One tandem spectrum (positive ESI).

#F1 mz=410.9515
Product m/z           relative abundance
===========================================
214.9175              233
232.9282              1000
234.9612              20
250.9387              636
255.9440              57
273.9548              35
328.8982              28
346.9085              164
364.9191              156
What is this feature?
Reads as inorganic or metal-containing ion. Observed at 1.7 min.

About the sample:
Source given for the study: Viridiplantae
MS platform: Orbitrap Fusion
Sample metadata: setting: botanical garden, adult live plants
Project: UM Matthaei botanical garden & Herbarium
